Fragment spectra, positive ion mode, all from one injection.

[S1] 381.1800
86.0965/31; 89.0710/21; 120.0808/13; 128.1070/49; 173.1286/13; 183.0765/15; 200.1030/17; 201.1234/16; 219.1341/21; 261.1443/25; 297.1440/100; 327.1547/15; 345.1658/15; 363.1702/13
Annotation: Precursor loses H2O to 363.1702. Small ions: 120.0808 C8H10N+, 89.0710 C3H9N2O+, 86.0965 C5H12N+. Possible markers: 86.0965 (leucine or isoleucine immonium). Candidate ion formulas, none certain: C14H29N4O6S+ (score 0.11, explains 91%). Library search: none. RT = 35 s

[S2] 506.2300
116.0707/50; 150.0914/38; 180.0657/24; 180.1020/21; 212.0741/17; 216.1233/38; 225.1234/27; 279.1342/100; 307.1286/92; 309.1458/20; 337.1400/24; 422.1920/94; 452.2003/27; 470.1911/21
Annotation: Precursor loses 3 H2O to 452.2003. Small ions: 116.0707 C5H10NO2+. No formula scored well. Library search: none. RT = 37 s

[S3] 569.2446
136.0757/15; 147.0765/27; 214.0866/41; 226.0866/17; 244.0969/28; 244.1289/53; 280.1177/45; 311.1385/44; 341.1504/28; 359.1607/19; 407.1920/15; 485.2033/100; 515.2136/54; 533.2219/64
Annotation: Likely formula C25H36N4O11 ([M+H]+, ion C25H37N4O11+). This scan alone may not settle the call. (p = 0.77). RT = 35 s.
Peaks: 136.0757 C8H10NO+; 147.0765 C5H11N2O3+; 214.0866 C13H12NO2+; 226.0866 C14H12NO2+; 244.0969 C14H14NO3+; 244.1289 C10H18N3O4+; 280.1177 C14H18NO5+; 311.1385 C18H19N2O3+; 341.1504 C19H21N2O4+; 359.1607 C19H23N2O5+; 407.1920 C19H27N4O6+; 515.2136 C25H31N4O8+; 533.2219 C25H33N4O9+

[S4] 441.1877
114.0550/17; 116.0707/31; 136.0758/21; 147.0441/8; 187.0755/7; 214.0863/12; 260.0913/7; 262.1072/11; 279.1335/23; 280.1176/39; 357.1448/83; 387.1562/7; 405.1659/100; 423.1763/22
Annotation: Likely formula C20H28N2O9 ([M+H]+, ion C20H29N2O9+). (p = 0.81). RT = 37 s.
Candidates for C20H28N2O9 [M+H]+, with the chance of each: 0.09 O=C(CNC(Cc1ccc(O)cc1)C(=O)N1CCCC1C(=O)O)C(O)C(O)C(O)CO (in silico); 0.05 O=C(O)C1CCCN1C(=O)C(Cc1ccc(O)cc1)NCC1(O)OC(CO)C(O)C1O (in silico); 0.86 other
Peaks: 114.0550 C5H8NO2+; 116.0707 C5H10NO2+; 136.0758 C8H10NO+; 147.0441 C9H7O2+; 187.0755 C12H11O2+; 214.0863 C13H12NO2+; 260.0913 C14H14NO4+; 262.1072 C14H16NO4+; 279.1335 C14H19N2O4+; 280.1176 C14H18NO5+; 357.1448 C19H21N2O5+; 387.1562 C20H23N2O6+; 405.1659 C20H25N2O7+; 423.1763 C20H27N2O8+

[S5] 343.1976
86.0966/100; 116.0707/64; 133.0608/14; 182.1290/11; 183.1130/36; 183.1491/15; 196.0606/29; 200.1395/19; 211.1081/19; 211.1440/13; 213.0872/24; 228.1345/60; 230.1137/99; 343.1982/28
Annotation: Tentatively Leu-Asn-Pro, CC(C)CC(N)C(=O)NC(CC(N)=O)C(=O)N1CCCC1C(=O)O or a related isomer (C15H26N4O5, [M+H]+). Likely class: Polypeptides. (p = 0.52). RT = 39 s.
Candidates for C15H26N4O5 [M+H]+, with the chance of each: 0.52 Leu-Asn-Pro, CC(C)CC(N)C(=O)NC(CC(N)=O)C(=O)N1CCCC1C(=O)O; 0.08 Ile-Asn-Pro, CCC(C)C(N)C(=O)NC(CC(N)=O)C(=O)N1CCCC1C(=O)O; 0.40 other
Peaks: 86.0966 C5H12N+; 116.0707 C5H10NO2+; 133.0608 C4H9N2O3+; 182.1290 C9H16N3O+; 183.1130 C9H15N2O2+; 183.1491 C10H19N2O+; 196.0606 C9H10NO4+; 200.1395 C9H18N3O2+; 211.1081 C10H15N2O3+; 211.1440 C11H19N2O2+; 213.0872 C9H13N2O4+; 228.1345 C10H18N3O3+; 230.1137 C9H16N3O4+; 343.1982 C15H27N4O5+ precursor

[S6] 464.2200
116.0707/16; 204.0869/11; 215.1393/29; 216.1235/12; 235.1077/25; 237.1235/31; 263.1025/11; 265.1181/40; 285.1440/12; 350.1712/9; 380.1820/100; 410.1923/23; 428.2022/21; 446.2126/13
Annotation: Small ions: 116.0707 C5H10NO2+. No formula scored well. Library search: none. RT = 34 s

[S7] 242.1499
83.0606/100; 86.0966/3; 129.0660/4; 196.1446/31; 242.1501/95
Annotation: Likely formula C11H19N3O3 ([M+H]+, ion C11H20N3O3+). Likely class: Carboxylic acids and derivatives. (p = 0.88). RT = 36 s.
Candidates for C11H19N3O3 [M+H]+, with the chance of each: 0.10 CCC(C)C(NC(=O)C1CCC(N)=N1)C(=O)O (in silico); 0.09 CC(C)CC(NC(=O)C1CCC(N)=N1)C(=O)O (in silico); 0.81 other
Peaks: 83.0606 C4H7N2+; 129.0660 C5H9N2O2+; 196.1446 C10H18N3O+; 242.1501 C11H20N3O3+ precursor

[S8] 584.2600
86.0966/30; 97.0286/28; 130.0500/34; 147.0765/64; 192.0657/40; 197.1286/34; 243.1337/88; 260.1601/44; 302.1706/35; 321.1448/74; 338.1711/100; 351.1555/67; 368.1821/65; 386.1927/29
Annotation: Small ions: 130.0500 C5H8NO3+, 86.0966 C5H12N+. Possible markers: 86.0966 (leucine or isoleucine immonium). Candidate ion formulas, none certain: C30H38N3O9+ (score 0.20, explains 100%). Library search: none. RT = 36 s

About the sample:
Organism: Zea mays, Bacillus subtilis
MS platform: Q-Exactive
Preparation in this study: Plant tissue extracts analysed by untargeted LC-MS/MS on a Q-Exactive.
Material: seed
Time: time point T2
Title: Corn Time Laps II
